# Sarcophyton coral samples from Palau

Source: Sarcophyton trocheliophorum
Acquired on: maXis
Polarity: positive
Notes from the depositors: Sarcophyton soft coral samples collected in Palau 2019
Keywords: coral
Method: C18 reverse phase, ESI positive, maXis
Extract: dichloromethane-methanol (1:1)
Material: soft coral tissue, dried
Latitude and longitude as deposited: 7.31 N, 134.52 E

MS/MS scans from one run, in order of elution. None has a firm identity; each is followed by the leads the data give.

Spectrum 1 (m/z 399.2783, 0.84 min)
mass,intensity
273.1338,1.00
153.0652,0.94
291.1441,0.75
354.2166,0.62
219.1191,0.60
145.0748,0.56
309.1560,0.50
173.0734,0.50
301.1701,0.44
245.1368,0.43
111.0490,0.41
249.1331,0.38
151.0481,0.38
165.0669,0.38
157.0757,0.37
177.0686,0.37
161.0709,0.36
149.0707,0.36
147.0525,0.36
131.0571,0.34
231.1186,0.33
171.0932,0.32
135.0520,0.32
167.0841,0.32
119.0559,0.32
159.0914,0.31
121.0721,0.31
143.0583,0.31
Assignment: Fragments with one fitting formula: 157.0757 C10H9N2+.

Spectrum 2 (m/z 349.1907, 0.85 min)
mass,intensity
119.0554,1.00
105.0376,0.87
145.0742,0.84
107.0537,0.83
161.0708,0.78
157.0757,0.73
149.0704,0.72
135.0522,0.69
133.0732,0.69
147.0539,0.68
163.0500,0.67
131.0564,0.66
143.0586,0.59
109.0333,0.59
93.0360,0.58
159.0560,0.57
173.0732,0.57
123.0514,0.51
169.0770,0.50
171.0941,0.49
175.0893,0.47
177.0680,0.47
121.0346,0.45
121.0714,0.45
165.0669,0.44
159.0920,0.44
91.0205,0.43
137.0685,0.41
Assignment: Fragments with one fitting formula: 157.0757 C10H9N2+.

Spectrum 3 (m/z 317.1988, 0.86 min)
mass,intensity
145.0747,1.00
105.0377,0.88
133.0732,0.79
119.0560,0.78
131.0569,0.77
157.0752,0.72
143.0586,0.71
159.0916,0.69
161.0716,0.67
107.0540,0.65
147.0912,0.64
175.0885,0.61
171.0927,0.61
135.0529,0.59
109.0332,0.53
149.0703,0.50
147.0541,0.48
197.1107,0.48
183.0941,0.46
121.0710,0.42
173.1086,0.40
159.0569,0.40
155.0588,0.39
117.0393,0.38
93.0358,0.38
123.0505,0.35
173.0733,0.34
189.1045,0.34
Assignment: Fragments with one fitting formula: 147.0912 C9H11N2+.

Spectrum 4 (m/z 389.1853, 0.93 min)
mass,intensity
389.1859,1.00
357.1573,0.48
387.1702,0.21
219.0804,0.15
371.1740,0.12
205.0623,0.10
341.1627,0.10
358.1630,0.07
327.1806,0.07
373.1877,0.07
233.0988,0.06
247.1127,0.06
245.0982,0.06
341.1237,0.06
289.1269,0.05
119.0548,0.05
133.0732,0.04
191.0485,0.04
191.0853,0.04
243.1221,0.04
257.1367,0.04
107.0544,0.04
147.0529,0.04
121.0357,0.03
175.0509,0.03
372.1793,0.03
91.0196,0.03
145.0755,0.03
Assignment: Tentative composition C24H25N2O3+. A better scan would help confirm this.

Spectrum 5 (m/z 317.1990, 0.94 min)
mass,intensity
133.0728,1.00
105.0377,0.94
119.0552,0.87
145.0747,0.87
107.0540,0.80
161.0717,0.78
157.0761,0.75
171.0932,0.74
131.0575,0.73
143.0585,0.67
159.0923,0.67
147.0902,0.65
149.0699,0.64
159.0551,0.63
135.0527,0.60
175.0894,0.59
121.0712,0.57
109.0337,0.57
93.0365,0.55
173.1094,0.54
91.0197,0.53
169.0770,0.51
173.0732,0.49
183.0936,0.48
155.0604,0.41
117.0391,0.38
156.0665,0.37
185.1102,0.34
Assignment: Fragments with one fitting formula: 157.0761 C10H9N2+.

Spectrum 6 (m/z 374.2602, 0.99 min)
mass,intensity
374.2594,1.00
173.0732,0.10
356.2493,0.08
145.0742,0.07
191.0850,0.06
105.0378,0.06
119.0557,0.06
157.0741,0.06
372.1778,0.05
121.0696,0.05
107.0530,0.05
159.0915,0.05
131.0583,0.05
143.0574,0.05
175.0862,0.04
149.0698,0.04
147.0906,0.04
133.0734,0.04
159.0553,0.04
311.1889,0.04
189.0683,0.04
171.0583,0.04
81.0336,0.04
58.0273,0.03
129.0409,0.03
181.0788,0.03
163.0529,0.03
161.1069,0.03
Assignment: Losses from the precursor: H2O to 356.2493. Fragments with one fitting formula: 161.1069 C10H13N2+, 81.0336 C5H5O+.

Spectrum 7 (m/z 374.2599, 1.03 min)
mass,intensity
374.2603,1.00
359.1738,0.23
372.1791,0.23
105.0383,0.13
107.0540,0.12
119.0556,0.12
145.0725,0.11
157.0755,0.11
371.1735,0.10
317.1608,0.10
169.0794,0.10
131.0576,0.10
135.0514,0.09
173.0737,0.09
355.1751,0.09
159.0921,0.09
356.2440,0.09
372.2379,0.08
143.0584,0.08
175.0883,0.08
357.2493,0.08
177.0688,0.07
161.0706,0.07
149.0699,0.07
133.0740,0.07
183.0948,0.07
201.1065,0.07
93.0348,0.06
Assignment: Fragments with one fitting formula: 157.0755 C10H9N2+.

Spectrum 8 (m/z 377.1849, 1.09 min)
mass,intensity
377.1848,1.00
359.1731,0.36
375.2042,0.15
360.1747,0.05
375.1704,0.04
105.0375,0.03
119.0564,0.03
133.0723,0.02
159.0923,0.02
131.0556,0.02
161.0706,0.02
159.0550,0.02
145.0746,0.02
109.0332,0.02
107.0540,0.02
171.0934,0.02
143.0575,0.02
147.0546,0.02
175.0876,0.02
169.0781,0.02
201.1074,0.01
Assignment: Losses from the precursor: H2O to 359.1731.

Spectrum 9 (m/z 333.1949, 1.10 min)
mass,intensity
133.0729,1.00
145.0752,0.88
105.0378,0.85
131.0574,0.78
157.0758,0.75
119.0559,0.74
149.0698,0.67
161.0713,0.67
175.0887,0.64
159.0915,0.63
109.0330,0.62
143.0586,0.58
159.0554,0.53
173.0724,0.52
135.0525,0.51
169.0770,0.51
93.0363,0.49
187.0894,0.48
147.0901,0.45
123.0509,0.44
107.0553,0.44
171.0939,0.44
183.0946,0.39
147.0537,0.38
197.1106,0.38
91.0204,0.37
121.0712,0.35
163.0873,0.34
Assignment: Fragments with one fitting formula: 157.0758 C10H9N2+.

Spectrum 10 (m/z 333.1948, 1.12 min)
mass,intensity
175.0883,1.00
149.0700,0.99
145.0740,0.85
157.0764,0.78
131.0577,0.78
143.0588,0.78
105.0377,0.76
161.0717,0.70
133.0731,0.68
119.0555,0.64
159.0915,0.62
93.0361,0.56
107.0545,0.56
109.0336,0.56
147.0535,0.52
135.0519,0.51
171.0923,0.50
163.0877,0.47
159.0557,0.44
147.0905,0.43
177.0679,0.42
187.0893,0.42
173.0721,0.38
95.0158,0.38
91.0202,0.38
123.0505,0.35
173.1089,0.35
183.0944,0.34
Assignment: Fragments with one fitting formula: 157.0764 C10H9N2+.

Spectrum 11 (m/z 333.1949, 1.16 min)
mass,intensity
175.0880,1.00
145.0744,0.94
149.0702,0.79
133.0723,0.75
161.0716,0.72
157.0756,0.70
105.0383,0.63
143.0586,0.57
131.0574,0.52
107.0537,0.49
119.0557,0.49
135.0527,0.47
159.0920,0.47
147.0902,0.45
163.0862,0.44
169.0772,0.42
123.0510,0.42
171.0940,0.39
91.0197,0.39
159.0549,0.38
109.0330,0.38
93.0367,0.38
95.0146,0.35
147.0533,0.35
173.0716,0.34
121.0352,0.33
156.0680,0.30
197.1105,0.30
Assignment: Fragments with one fitting formula: 157.0756 C10H9N2+.

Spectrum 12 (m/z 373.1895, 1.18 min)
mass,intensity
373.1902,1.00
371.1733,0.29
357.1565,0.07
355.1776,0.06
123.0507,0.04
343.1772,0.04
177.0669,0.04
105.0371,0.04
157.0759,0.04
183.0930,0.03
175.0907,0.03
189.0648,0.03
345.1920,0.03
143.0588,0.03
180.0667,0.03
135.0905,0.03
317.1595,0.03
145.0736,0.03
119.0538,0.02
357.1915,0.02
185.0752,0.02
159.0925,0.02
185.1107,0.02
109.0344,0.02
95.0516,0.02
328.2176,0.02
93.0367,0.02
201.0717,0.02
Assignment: Losses from the precursor: H2O to 355.1776, CH2O to 343.1772. Fragments with one fitting formula: 157.0759 C10H9N2+.

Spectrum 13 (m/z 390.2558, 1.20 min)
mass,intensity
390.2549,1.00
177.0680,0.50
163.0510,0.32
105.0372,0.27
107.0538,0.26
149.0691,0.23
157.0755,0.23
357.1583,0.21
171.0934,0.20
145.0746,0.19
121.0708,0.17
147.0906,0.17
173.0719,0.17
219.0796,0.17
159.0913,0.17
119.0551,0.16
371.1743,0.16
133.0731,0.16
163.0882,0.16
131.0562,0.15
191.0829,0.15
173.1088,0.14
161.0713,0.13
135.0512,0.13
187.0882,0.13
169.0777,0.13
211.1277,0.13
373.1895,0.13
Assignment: Fragments with one fitting formula: 157.0755 C10H9N2+.

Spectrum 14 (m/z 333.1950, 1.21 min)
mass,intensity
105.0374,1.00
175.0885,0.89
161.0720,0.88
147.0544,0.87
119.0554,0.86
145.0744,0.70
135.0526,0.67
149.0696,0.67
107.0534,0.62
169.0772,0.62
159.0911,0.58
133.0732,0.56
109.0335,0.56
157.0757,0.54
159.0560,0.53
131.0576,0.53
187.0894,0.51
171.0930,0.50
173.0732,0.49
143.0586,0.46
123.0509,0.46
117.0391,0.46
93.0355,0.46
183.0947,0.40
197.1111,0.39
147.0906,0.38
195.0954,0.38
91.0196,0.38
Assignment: Fragments with one fitting formula: 157.0757 C10H9N2+.

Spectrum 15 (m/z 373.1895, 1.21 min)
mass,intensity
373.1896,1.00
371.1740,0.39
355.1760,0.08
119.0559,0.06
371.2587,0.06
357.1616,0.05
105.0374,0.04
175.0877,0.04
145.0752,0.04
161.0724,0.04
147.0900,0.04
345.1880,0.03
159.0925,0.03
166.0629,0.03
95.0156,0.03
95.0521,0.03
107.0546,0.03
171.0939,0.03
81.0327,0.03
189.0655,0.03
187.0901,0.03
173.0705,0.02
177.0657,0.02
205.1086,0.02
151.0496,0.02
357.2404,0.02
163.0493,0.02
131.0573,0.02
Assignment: Ranked ion formulas (unconfirmed): C17H30N2O5P+ (35% of fragment height).
